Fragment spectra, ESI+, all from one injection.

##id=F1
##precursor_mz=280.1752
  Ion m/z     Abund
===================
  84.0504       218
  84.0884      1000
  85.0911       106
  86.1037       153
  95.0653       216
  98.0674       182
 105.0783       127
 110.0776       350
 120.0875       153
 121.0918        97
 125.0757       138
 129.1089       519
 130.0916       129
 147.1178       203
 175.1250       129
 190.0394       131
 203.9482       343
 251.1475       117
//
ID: No formula scored well. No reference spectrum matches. tR 2.3 min.

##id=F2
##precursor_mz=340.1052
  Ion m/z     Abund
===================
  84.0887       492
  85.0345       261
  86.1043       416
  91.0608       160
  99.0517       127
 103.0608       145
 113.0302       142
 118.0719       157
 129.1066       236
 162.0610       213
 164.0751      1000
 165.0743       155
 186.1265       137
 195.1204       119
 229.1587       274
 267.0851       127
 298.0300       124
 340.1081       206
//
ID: Neutral losses: C6H8O6 to 164.0751. No formula scored well. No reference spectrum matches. tR 2.5 min.

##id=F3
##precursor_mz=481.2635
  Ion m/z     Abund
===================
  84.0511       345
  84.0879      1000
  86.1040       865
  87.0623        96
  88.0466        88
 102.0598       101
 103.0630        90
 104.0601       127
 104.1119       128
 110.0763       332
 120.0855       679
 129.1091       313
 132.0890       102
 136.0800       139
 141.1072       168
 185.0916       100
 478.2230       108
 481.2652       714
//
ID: No formula scored well. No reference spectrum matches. tR 2.5 min.

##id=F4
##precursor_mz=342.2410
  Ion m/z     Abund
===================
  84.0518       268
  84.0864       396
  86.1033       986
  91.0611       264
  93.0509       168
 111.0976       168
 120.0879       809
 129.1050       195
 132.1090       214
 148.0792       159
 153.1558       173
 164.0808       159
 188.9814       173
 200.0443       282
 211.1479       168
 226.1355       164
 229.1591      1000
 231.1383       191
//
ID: Tentative composition C17H32N3O4+. This spectrum alone may not be enough to confirm it. Much of the strong signal is not assigned to this ion. tR 2.5 min.

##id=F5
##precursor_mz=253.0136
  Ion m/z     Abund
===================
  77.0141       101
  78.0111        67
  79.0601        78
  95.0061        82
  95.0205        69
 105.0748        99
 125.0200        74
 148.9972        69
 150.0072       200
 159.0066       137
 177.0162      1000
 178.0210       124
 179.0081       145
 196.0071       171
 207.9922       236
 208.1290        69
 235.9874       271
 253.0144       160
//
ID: Neutral losses: NH3 to 235.9874, CH3NO to 207.9922. Formula candidates: C6H9N2O7S+ (63% of fragment height). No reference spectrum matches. tR 2.6 min.

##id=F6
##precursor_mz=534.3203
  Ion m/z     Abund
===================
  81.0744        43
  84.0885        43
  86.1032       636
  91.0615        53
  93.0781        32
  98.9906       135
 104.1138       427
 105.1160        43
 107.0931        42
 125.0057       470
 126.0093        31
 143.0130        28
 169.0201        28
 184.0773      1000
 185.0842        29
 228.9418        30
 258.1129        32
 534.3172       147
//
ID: Tentative composition C26H49NO8P+. This ion alone may not settle the call. Much of the strong signal is not assigned to this ion. tR 3.1 min.

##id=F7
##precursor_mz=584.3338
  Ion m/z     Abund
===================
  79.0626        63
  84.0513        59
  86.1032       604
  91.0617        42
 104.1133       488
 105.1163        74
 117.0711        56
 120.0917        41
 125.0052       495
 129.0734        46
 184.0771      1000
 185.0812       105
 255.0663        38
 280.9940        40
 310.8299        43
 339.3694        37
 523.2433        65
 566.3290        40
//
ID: Probably PC 22:5, C30H50NO8P, as [M+H]+. Much of the strong signal is not assigned to this ion. tR 3.1 min.

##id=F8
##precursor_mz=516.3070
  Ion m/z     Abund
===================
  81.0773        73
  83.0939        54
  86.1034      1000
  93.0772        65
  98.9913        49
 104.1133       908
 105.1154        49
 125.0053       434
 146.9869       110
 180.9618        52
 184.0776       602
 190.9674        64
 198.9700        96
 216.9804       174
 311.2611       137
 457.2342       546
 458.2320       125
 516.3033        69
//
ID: Tentative composition C26H47NO7P+. Much of the strong signal is not assigned to this ion. tR 3.4 min.

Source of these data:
Mass spectrometer: impact
Preparation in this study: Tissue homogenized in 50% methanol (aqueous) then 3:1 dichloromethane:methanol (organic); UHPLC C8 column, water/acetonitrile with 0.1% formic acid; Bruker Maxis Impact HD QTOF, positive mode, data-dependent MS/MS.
This injection: run type: pooled QC; method: aqueous extract, LC-MS positive
Title: Leishmania major ear infection Apr 2017
Tags: cutaneous leishmaniasis, ear
Accession: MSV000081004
